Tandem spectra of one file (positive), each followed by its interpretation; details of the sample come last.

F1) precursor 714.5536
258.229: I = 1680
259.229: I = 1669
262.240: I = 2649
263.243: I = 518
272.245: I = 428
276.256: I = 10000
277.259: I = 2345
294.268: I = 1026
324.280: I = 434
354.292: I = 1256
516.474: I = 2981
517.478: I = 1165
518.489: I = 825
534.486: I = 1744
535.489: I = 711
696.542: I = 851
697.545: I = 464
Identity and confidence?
Tentative composition C40H76NO9+. Some main peaks are unassigned, so the spectrum may be mixed. Observed at 6.9 min.

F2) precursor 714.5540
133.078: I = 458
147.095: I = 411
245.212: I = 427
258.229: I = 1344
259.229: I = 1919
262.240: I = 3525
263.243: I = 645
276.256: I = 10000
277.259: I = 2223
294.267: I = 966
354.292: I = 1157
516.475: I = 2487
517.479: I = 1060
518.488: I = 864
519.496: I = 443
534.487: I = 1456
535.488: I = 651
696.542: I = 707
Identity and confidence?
Tentative composition C40H76NO9+. Some main peaks are unassigned, so the spectrum may be mixed. Observed at 6.9 min.

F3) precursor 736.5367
120.940: I = 98
184.055: I = 57
303.222: I = 277
359.252: I = 71
475.243: I = 78
496.326: I = 99
556.465: I = 53
574.482: I = 60
595.473: I = 51
597.486: I = 225
598.493: I = 72
599.469: I = 95 C38H63O5+
619.471: I = 543
620.470: I = 155 C33H66NO9+
637.480: I = 149
638.488: I = 50
639.501: I = 172
640.498: I = 75
717.447: I = 276
718.449: I = 113
733.551: I = 140
734.568: I = 74
736.536: I = 10000 C40H75NNaO9+ precursor
Best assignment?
Tentatively the lipid HexCer 34:2;O3 (C40H75NO9, [M+Na]+). Another ion of the same compound would help confirm this. Confidence 0.70. Observed at 6.9 min.

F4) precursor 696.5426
135.097: I = 490
147.093: I = 446
154.990: I = 743
159.098: I = 541
259.227: I = 416 C15H31O3+
262.240: I = 659
276.256: I = 3164
277.258: I = 939
294.266: I = 612
337.262: I = 625
338.272: I = 426
411.357: I = 446
505.433: I = 429
516.470: I = 619
518.489: I = 436
523.453: I = 872
524.448: I = 1277
541.459: I = 899
597.487: I = 10000 C39H65O4+ (CH9NO4 lost)
598.494: I = 3159 C39H66O4+•
599.500: I = 1450
600.505: I = 673
693.468: I = 446
693.532: I = 723
Annotation?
Tentative composition C40H74NO8+. Another ion of the same compound would help confirm this. Confidence 0.73. Observed at 6.9 min.

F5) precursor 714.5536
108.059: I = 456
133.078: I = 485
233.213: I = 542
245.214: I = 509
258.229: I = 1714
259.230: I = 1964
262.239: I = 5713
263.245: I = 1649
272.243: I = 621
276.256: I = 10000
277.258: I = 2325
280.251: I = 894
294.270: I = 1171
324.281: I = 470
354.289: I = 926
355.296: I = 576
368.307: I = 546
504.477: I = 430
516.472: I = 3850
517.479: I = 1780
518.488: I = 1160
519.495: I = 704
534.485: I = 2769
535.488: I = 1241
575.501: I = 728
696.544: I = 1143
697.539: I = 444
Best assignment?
Tentative composition C40H76NO9+. Observed at 7.0 min.

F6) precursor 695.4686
135.095: I = 414
147.094: I = 406
154.988: I = 412
243.197: I = 438
261.206: I = 717 C14H29O4+
262.240: I = 622
317.240: I = 532
337.264: I = 637
523.451: I = 1323
541.460: I = 1024 C36H61O3+
551.463: I = 1356
552.482: I = 438
597.486: I = 10000 C39H65O4+ (H3PO4 lost)
598.493: I = 5166 C39H66O4+•
599.495: I = 1628
600.503: I = 586
693.493: I = 618
695.463: I = 2390 C39H68O8P+ precursor
Annotation?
Tentative composition C39H68O8P+. Confidence 0.60. Observed at 7.0 min.

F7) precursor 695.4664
133.077: I = 412
135.093: I = 409
154.990: I = 443 C6H4O3P+
161.113: I = 546
163.129: I = 407
175.129: I = 491
261.206: I = 446 C14H29O4+
317.236: I = 430
523.448: I = 689
541.465: I = 839
551.461: I = 1155 C34H64O3P+
552.465: I = 784
597.487: I = 10000 C39H65O4+ (H3PO4 lost)
598.491: I = 4080
599.496: I = 2288
693.487: I = 407
693.545: I = 446
695.465: I = 1732 C39H68O8P+ precursor
What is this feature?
Tentative composition C39H68O8P+. Confidence 0.60. Observed at 7.0 min.

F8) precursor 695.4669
81.041: I = 497
95.059: I = 585
109.075: I = 624
123.018: I = 510
135.094: I = 589
163.128: I = 620
173.000: I = 431 C6H6O4P+
261.208: I = 594
263.227: I = 611
276.256: I = 554
317.240: I = 598
335.246: I = 704
337.266: I = 862
505.432: I = 580
513.396: I = 431 C33H53O4+
523.452: I = 1342 C36H59O2+
541.459: I = 1460 C36H61O3+
551.468: I = 1271 C34H63O5+
552.467: I = 563
597.487: I = 10000 C39H65O4+ (H3PO4 lost)
598.489: I = 5308
599.497: I = 1663
678.462: I = 405
692.528: I = 699
693.442: I = 730
693.513: I = 567
695.466: I = 2141 C39H68O8P+ precursor
Annotation?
Tentative composition C39H68O8P+. Confidence 0.60. Observed at 7.1 min.

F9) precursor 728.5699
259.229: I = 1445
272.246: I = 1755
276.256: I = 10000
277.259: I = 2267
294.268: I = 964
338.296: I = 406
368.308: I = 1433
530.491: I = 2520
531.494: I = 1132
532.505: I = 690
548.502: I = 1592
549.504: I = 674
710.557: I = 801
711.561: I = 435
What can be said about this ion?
Tentative composition C41H78NO9+. A better scan would help confirm this. Some main peaks are unassigned, so the spectrum may be mixed. Observed at 7.1 min.

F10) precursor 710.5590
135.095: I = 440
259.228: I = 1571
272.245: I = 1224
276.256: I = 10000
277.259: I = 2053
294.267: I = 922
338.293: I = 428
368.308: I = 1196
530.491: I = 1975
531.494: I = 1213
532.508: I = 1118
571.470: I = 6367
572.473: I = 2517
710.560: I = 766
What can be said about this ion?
Tentative composition C41H76NO8+. A better scan would help confirm this. Observed at 7.1 min.

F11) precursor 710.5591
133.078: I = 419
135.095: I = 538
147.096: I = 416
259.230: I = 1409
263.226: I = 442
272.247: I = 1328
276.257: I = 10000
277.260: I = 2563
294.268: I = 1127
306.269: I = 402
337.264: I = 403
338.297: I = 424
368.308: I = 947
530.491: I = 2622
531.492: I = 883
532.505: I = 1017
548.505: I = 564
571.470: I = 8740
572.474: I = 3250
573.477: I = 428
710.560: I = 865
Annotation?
Tentative composition C41H76NO8+. A better scan would help confirm this. Some main peaks are unassigned, so the spectrum may be mixed. Observed at 7.1 min.

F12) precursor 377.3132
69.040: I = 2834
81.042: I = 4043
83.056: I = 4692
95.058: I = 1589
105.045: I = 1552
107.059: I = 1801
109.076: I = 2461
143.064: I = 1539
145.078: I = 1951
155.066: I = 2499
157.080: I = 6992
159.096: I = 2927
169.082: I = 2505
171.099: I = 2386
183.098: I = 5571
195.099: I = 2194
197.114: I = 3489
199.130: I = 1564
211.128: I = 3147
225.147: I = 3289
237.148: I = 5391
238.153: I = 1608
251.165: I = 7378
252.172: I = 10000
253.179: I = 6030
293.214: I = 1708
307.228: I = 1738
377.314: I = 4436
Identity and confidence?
Low-mass fragments fit 109.076 C6H9N2+, 105.045 C6H5N2+. Formula: undetermined. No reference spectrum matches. Observed at 7.2 min.

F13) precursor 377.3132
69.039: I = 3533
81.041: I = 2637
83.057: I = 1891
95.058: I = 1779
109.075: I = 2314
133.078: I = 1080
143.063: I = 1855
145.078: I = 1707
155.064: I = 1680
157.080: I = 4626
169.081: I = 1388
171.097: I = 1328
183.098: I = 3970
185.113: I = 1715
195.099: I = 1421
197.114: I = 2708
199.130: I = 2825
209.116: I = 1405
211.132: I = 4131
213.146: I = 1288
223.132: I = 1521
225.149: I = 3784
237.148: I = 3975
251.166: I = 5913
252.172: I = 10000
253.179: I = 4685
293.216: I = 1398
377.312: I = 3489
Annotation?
Low-mass fragments fit 109.075 C6H9N2+. Formula: undetermined. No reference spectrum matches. Observed at 7.3 min.

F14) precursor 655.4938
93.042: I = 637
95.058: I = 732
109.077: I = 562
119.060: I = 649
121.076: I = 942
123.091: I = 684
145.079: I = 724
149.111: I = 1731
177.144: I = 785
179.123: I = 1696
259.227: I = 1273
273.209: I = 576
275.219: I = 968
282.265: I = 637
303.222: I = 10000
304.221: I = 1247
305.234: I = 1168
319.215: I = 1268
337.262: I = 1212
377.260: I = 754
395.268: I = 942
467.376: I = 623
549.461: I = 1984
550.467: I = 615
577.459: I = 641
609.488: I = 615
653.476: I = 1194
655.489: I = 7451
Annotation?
Low-mass fragments fit 123.091 C7H11N2+, 121.076 C7H9N2+, 119.060 C7H7N2+, 109.077 C6H9N2+. Formula: undetermined. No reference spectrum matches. Observed at 7.3 min.

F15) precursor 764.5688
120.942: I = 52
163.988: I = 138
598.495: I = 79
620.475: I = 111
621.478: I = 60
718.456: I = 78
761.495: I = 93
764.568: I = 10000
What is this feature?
Tentative composition C42H79NNaO9+. Another ion of the same compound would help confirm this. Observed at 7.3 min.

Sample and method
Species named by the depositors: Several mushrooms species
MS platform: impact HD
Study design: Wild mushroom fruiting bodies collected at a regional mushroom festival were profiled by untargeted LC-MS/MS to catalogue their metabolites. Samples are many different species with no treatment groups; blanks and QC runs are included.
Run details: material: mushroom fruiting body tissue; setting: wild collected, mushroom festival, rural; extract: methanol
Title: Mount Pisgah Mushrooms 2019 Samples
MassIVE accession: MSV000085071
